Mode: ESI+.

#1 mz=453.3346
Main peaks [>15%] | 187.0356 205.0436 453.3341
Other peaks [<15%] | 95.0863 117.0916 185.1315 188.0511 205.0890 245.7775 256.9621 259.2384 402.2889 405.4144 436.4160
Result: Ion formula probably C30H45O3+. A better scan would help confirm this. Some main peaks are unassigned, so the spectrum may be mixed. RT 500 s.

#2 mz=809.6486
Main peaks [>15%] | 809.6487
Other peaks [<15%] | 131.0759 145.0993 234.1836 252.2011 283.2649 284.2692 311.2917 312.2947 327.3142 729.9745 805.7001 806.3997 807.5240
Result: Ion formula probably C46H90NaO9+. Another ion of the same compound would help confirm this. RT 509 s.

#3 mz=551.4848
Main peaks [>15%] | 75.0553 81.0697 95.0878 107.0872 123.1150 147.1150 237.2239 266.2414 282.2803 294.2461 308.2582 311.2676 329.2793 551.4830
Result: Low-mass fragments fit 81.0697 C6H9+, 75.0553 C2H7N2O+. RT 504 s.

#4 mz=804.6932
Main peaks [>15%] | 283.2642 [C18H35O2+] 311.2946 [C20H39O2+] 312.3003 804.6930 [C46H94NO9+ precursor]
Other peaks [<15%] | 284.2659 313.3032
Result: Likely CCCCCCCCCCCCCCCCCC(=O)OCCOCCOCCOCCOCCOCCOC(=O)CCCCCCCCCCCCCCC or a close isomer (C46H90O9, [M+NH4]+). Confidence 0.73. RT 516 s.
Candidates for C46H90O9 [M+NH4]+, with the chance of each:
- CCCCCCCCCCCCCCCCCC(=O)OCCOCCOCCOCCOCCOCCOC(=O)CCCCCCCCCCCCCCC, p=0.73
- not listed, p=0.27

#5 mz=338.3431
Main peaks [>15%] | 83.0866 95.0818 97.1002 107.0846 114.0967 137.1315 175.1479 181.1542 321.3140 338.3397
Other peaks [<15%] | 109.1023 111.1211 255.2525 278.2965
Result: C22H44NO+; most likely C22H43NO as [M+H]+. No structure assigned. RT 509 s.

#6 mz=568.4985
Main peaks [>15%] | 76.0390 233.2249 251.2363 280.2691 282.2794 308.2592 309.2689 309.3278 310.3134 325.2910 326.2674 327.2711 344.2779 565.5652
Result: Low-mass fragments fit 76.0390 C2H6NO2+. RT 524 s.

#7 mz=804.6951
Main peaks [>15%] | 283.2640 [C18H35O2+] 284.2668 311.2945 [C20H39O2+] 312.2975 804.6956 [C46H94NO9+ precursor]
Other peaks [<15%] | 133.0871 313.3010
Result: Likely CCCCCCCCCCCCCCCCCC(=O)OCCOCCOCCOCCOCCOCCOC(=O)CCCCCCCCCCCCCCC or a close isomer (C46H90O9, [M+NH4]+). Confidence 0.73. RT 517 s.
Candidates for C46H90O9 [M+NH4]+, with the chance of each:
- CCCCCCCCCCCCCCCCCC(=O)OCCOCCOCCOCCOCCOCCOC(=O)CCCCCCCCCCCCCCC, p=0.73
- not listed, p=0.27

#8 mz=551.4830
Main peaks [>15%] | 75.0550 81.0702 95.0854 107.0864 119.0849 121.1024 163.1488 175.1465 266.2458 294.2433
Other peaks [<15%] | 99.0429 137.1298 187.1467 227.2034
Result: Ion formula probably C38H63O2+. RT 501 s.

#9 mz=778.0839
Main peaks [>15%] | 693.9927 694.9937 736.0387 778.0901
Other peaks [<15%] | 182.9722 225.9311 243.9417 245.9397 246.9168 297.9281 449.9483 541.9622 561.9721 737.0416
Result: Mass differences fit C3H6 to 736.0387. RT 517 s.

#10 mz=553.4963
Main peaks [>15%] | 237.2211 [C16H29O+] 266.2472 [C17H32NO+] 294.2428 [C18H32NO2+] 295.2474 311.2672 [C18H35N2O2+] 312.2542 [C18H34NO3+] 329.2805 [C18H37N2O3+]
Other peaks [<15%] | 75.0548 [C2H7N2O+] 81.0690 [C6H9+] 83.0860 [C6H11+] 95.0860 [C7H11+] 97.1006 [C7H13+] 107.0865 238.2241
Result: C33H65N2O4+; most likely C33H64N2O4 as [M+H]+. No structure assigned. Confidence 0.80. RT 506 s.

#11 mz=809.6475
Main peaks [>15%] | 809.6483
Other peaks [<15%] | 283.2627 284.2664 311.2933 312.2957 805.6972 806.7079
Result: Ion formula probably C46H90NaO9+. Another ion of the same compound would help confirm this. RT 519 s.

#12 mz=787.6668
Main peaks [>15%] | 283.2629 [C18H35O2+] 284.2665 311.2944 [C20H39O2+] 312.2979
Other peaks [<15%] | 313.3007
Result: [M+H]+ of C46H90O9; a weak lead is CCCCCCCCCCCCCCCCCC(=O)OCCOCCOCCOCCOCCOCCOC(=O)CCCCCCCCCCCCCCC or something close to it. Confidence 0.65. RT 525 s.
Candidates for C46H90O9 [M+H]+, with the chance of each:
- CCCCCCCCCCCCCCCCCC(=O)OCCOCCOCCOCCOCCOCCOC(=O)CCCCCCCCCCCCCCC, p=0.65
- not listed, p=0.35

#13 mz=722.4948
Main peaks [>15%] | 327.0794 383.1414 439.2061 495.2646 [C30H40O4P+] 496.2678 551.3300 [C34H48O4P+] 607.3975 663.4532 [C42H64O4P+] 664.4578
Other peaks [<15%] | 251.0466 [C12H12O4P+] 307.1076 [C16H20O4P+] 328.0815 608.3956 665.4706 [C42H66O4P+]
Result: Ion formula probably C44H69NO5P+. Confidence 0.58. RT 504 s.

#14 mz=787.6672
Main peaks [>15%] | 283.2634 [C18H35O2+] 284.2668 311.2949 [C20H39O2+] 312.2981
Other peaks [<15%] | 285.2676 313.3019
Result: [M+H]+ of C46H90O9; a weak lead is CCCCCCCCCCCCCCCCCC(=O)OCCOCCOCCOCCOCCOCCOC(=O)CCCCCCCCCCCCCCC or something close to it. Confidence 0.65. RT 514 s.
Candidates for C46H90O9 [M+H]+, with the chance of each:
- CCCCCCCCCCCCCCCCCC(=O)OCCOCCOCCOCCOCCOCCOC(=O)CCCCCCCCCCCCCCC, p=0.65
- not listed, p=0.35

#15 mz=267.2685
Main peaks [>15%] | 81.0699 [C6H9+] 83.0857 [C6H11+] 95.0855 [C7H11+] 97.1019 [C7H13+] 109.0997 110.1050 111.1157 [C8H15+] 123.1178 125.1343 171.1759 179.1816 249.2563 [C18H33+] 250.2569 267.2658 [C18H35O+ precursor]
Result: C18H35O+; most likely C18H34O as [M+H]+. No structure assigned. A better scan would help confirm this. Confidence 0.86. RT 521 s.

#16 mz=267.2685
Main peaks [>15%] | 81.0714 83.0854 [C6H11+] 95.0859 [C7H11+] 97.1007 [C7H13+] 109.1009 [C8H13+] 111.1175 [C8H15+] 123.1155 137.1334 185.1893 [C12H25O+] 249.2545 267.2686 [C18H35O+ precursor]
Other peaks [<15%] | 85.1040 93.0710 183.1763
Result: C18H35O+; most likely C18H34O as [M+H]+. No structure assigned. A better scan would help confirm this. Confidence 0.89. RT 518 s.

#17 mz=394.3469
Main peaks [>15%] | 134.0963 [C9H12N+] 394.3469 [C28H44N+ precursor]
Other peaks [<15%] | 85.0980 135.0969 139.0729 227.2061 251.1659 281.2056 313.2019 318.0945 322.2540 [C23H32N+] 323.2599 [C23H33N+•] 337.2729 374.0495
Result: Tentatively DODPA, CC(C)(C)CC(C)(C)c1ccc(Nc2ccc(C(C)(C)CC(C)(C)C)cc2)cc1 (C28H43N, [M+H]+). A better scan would help confirm this. Confidence 0.50. RT 513 s.
Candidates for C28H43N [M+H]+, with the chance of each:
- DODPA, CC(C)(C)CC(C)(C)c1ccc(Nc2ccc(C(C)(C)CC(C)(C)C)cc2)cc1, p=0.50
- CCC(C)CC(C)(C)c1ccc(Nc2ccc(C(C)(C)CC(C)(C)C)cc2)cc1, p=0.07
- not listed, p=0.43

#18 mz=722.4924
Main peaks [>15%] | 327.0769 [C18H16O4P+] 383.1419 439.2009 [C26H32O4P+] 440.2080 [C26H33O4P+•] 495.2681 [C30H40O4P+] 496.2685 551.3298 [C34H48O4P+] 607.3929 663.4573 664.4561 [C42H65O4P+•] 665.4626
Other peaks [<15%] | 251.0461 [C12H12O4P+] 608.3882 [C37H55NO4P+] 685.4414
Result: Ion formula probably C44H69NO5P+. Confidence 0.58. RT 501 s.

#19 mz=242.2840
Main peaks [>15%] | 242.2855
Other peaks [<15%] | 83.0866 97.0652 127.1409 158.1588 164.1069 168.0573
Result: Ion formula probably C16H36N+. RT 506 s.

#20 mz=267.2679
Main peaks [>15%] | 81.0684 83.0852 [C6H11+] 95.0852 [C7H11+] 97.1016 [C7H13+] 109.1032 111.1171 [C8H15+] 123.1171 [C9H15+] 137.1357 249.2603 267.2658 [C18H35O+ precursor]
Other peaks [<15%] | 110.1042 124.1195 185.1847 250.2571
Result: C18H35O+; most likely C18H34O as [M+H]+. No structure assigned. A better scan would help confirm this. Confidence 0.89. RT 517 s.

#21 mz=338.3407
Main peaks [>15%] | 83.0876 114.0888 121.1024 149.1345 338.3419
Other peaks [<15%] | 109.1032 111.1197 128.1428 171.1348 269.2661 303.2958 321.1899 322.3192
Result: C22H44NO+; most likely C22H43NO as [M+H]+. No structure assigned. RT 517 s.

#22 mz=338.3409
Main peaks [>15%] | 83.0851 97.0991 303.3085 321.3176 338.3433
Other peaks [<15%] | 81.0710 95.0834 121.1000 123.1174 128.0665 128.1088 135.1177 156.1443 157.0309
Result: The ion is C22H44NO+. RT 515 s.

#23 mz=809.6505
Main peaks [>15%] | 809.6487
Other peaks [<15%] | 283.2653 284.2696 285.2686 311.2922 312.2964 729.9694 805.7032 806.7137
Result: Ion formula probably C46H90NaO9+. Another ion of the same compound would help confirm this. RT 511 s.

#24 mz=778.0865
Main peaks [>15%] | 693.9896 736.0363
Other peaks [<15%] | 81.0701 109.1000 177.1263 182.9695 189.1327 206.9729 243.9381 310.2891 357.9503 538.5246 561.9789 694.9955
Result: Mass differences fit C3H6 to 736.0363. Low-mass fragments fit 81.0701 C6H9+. RT 521 s.

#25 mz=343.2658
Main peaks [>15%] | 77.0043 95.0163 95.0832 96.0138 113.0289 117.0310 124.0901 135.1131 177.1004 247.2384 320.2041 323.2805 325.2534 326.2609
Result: Mass differences fit H2O to 325.2534. RT 523 s.

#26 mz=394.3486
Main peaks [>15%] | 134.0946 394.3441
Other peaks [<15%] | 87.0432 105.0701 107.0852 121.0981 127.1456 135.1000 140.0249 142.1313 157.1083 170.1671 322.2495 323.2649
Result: The ion is C28H44N+. A better scan would help confirm this. RT 514 s.

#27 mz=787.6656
Main peaks [>15%] | 283.2630 [C18H35O2+] 284.2658 311.2945 [C20H39O2+] 312.2981
Other peaks [<15%] | 313.3022
Result: [M+H]+ of C46H90O9; a weak lead is CCCCCCCCCCCCCCCCCC(=O)OCCOCCOCCOCCOCCOCCOC(=O)CCCCCCCCCCCCCCC or something close to it. Confidence 0.65. RT 525 s.
Candidates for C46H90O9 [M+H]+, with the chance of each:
- CCCCCCCCCCCCCCCCCC(=O)OCCOCCOCCOCCOCCOCCOC(=O)CCCCCCCCCCCCCCC, p=0.65
- not listed, p=0.35

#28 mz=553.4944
Main peaks [>15%] | 237.2220 [C16H29O+] 266.2469 [C17H32NO+] 294.2429 [C18H32NO2+] 295.2457 311.2687 [C18H35N2O2+] 312.2535 [C18H34NO3+] 329.2794 [C18H37N2O3+]
Other peaks [<15%] | 75.0552 [C2H7N2O+] 81.0695 [C6H9+] 95.0837 97.1003 [C7H13+] 121.1021 [C9H13+] 219.2123 330.2823
Result: C33H65N2O4+; most likely C33H64N2O4 as [M+H]+. No structure assigned. Confidence 0.81. RT 507 s.

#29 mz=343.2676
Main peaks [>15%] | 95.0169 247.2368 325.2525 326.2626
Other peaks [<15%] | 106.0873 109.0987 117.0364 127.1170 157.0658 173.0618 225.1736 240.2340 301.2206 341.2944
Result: Mass differences fit C3H6 to 301.2206. RT 515 s.

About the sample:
Acquired on: maXis
Sample metadata: run type: blank
Data set: AMG 500 09202016
MassIVE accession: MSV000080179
